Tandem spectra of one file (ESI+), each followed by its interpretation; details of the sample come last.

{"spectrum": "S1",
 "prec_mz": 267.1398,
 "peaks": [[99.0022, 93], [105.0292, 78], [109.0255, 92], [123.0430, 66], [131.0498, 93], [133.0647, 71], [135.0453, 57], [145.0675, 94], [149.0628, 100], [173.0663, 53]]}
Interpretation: No formula scored well. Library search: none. RT = 2.5 min

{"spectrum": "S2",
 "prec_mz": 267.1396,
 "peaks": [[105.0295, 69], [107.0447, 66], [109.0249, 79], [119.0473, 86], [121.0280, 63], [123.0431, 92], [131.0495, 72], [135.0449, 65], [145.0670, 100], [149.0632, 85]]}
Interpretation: Small ions: 121.0280 C7H5O2+. No formula scored well. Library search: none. RT = 2.5 min

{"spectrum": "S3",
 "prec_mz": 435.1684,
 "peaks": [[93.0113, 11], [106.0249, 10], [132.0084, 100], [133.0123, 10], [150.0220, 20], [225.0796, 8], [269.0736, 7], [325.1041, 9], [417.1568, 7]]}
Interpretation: Tentative formulas, best first: C18H28N4NaO5S+ (score 0.10, explains 91%). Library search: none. RT = 2.6 min

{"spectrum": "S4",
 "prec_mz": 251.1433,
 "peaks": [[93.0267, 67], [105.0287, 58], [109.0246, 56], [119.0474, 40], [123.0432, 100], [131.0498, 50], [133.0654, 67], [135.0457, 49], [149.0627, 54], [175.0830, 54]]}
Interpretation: No formula scored well. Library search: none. RT = 2.6 min

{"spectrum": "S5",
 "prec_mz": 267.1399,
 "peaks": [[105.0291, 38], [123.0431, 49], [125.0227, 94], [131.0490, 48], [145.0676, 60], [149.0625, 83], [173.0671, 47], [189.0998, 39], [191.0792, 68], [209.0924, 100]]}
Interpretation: No formula scored well. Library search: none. RT = 2.6 min

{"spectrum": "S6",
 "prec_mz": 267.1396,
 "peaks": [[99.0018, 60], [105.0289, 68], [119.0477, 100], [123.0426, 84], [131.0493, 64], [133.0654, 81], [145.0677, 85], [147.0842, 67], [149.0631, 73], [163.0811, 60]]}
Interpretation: No formula scored well. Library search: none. RT = 2.6 min

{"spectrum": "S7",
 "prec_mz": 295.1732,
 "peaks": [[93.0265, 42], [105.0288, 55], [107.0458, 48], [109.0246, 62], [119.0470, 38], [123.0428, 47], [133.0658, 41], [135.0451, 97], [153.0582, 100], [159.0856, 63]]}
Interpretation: No formula scored well. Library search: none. RT = 2.7 min

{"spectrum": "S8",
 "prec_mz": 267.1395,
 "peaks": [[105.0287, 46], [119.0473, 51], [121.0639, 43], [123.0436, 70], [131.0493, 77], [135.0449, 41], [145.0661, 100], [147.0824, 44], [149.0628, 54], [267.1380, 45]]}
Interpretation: Small ions: 123.0436 C7H7O2+. No formula scored well. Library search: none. RT = 2.7 min

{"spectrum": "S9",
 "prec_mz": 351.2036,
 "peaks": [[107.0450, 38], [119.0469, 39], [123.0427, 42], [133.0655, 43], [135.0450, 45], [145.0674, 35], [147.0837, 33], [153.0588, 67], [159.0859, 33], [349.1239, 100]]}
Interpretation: No formula scored well. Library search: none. RT = 2.7 min

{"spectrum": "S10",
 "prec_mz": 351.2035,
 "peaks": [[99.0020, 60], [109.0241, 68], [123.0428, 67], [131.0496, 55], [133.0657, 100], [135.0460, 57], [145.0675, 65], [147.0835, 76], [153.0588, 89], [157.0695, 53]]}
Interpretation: No formula scored well. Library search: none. RT = 2.8 min

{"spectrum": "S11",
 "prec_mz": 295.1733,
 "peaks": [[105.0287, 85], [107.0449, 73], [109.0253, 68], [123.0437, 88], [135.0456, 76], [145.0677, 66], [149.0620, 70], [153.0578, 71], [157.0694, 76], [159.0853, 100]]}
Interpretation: Small ions: 123.0437 C7H7O2+. No formula scored well. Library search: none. RT = 2.8 min

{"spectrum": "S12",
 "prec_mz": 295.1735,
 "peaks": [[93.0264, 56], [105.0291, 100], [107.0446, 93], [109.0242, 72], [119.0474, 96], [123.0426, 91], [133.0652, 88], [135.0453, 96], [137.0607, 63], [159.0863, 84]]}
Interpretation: No formula scored well. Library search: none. RT = 2.8 min

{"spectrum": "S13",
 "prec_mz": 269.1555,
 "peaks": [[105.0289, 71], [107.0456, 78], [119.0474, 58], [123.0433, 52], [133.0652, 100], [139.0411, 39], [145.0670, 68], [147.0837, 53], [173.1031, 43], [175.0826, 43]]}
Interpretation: No formula scored well. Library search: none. RT = 2.8 min

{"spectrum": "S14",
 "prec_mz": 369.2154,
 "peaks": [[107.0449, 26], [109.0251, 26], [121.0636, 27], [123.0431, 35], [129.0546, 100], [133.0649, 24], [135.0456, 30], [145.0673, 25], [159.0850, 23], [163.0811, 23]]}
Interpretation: Small ions: 129.0546 C6H9O3+. No formula scored well. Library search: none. RT = 2.9 min

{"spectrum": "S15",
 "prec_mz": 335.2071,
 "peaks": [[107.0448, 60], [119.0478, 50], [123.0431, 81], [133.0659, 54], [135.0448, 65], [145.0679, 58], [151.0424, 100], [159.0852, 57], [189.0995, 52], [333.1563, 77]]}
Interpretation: No formula scored well. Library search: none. RT = 2.9 min

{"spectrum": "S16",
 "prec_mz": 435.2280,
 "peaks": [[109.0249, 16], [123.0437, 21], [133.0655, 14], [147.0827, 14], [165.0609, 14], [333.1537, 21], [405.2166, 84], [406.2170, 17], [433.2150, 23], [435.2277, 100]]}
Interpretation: Losses from the precursor: CH2O to 405.2166. Small ions: 123.0437 C7H7O2+. No formula scored well. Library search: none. RT = 2.9 min

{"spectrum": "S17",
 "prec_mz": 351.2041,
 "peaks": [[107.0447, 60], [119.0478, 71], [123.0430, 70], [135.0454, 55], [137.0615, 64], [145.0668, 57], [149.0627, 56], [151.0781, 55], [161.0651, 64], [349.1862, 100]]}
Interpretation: No formula scored well. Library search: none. RT = 2.9 min

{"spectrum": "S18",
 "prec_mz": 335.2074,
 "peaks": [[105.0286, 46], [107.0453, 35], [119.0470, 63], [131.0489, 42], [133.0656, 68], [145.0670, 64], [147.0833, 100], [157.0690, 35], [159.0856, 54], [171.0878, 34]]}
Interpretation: Small ions: 171.0878 C6H11N4O2+. No formula scored well. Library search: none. RT = 2.9 min

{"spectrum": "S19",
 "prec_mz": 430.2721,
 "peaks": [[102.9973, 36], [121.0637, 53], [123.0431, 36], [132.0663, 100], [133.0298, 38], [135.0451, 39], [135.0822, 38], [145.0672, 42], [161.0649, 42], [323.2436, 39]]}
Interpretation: No formula scored well. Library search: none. RT = 3.1 min

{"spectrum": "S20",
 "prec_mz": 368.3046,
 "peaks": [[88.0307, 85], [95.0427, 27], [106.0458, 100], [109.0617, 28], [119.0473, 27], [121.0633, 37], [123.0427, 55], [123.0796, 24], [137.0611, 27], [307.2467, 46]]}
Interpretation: No formula scored well. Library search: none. RT = 3.3 min

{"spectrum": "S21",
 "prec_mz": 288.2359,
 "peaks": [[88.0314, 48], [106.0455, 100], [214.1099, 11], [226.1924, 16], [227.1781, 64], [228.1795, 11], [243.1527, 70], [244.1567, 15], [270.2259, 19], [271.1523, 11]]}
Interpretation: Losses from the precursor: H2O to 270.2259. No formula scored well. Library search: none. RT = 3.3 min

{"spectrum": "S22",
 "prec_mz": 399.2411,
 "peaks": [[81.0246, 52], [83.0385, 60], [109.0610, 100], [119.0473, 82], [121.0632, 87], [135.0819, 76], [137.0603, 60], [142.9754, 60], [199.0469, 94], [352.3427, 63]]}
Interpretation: No formula scored well. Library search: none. RT = 3.6 min

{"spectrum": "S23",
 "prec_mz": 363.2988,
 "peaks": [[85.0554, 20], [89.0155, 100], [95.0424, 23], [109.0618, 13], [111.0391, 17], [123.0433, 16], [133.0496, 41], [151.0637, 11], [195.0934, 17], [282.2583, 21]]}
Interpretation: Small ions: 133.0496 C5H9O4+. No formula scored well. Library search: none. RT = 4.4 min

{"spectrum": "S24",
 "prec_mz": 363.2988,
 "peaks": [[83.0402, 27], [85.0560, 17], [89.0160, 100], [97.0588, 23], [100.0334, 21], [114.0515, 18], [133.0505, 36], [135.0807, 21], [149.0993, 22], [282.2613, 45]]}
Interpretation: Small ions: 135.0807 C9H11O+, 133.0505 C6H5N4+. No formula scored well. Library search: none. RT = 4.4 min

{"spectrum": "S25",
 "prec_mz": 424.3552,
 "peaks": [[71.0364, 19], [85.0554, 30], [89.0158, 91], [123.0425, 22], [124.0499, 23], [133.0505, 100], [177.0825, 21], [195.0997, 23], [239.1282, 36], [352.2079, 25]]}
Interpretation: Small ions: 133.0505 C6H5N4+. No formula scored well. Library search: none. RT = 4.8 min

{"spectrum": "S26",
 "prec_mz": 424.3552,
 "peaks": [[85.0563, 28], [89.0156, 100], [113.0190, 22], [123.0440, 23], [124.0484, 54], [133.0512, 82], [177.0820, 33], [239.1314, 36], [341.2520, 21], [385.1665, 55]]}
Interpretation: Small ions: 133.0512 C6H5N4+, 123.0440 C7H7O2+. No formula scored well. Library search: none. RT = 4.8 min

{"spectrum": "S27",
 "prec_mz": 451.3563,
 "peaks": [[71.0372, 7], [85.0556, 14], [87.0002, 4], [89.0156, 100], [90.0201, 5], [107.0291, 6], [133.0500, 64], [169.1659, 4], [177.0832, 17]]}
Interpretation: Tentative formulas, best first: C24H52O5P+ (score 0.14, explains 42%). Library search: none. RT = 4.8 min

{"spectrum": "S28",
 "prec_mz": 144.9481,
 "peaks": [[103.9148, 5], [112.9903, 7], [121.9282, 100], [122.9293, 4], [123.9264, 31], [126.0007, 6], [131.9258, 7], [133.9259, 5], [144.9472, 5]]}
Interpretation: Likely inorganic or metal-containing ion. RT = 5.3 min

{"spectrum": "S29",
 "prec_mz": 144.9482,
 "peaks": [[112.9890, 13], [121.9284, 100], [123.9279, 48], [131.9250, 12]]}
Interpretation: Likely inorganic or metal-containing ion. RT = 5.3 min

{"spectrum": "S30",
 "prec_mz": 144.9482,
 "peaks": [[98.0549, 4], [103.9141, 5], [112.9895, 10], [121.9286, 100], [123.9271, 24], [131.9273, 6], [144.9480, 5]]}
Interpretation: Likely inorganic or metal-containing ion. RT = 5.4 min

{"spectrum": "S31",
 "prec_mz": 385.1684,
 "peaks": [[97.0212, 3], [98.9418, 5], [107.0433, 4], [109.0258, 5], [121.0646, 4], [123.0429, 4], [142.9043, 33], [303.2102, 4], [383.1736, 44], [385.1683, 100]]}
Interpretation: Small ions: 121.0646 C8H9O+. No formula scored well. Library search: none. RT = 5.4 min

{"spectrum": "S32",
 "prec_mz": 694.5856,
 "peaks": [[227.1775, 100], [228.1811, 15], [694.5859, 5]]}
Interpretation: Tentative formulas, best first: C42H77N3NaO3+ (score 0.11, explains 64%). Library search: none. RT = 5.4 min

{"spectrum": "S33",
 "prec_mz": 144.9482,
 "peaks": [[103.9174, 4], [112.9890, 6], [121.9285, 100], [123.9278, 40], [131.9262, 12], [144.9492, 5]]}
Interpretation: Likely inorganic or metal-containing ion. RT = 5.4 min

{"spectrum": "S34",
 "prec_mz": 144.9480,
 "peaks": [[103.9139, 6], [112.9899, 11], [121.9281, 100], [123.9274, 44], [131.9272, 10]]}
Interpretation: Likely inorganic or metal-containing ion. RT = 5.5 min

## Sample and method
Organism: Pseudo-nitzschia multistriata
Instrument: impact HD
Run details: extract: methanol; C18 solid phase extraction; material: culture supernatant (exometabolome)
Study: Pseudo-nitzschia multistriata
Tags: Pseudo-nitzschia, Natural Products, Endometabolome, Exometabolome
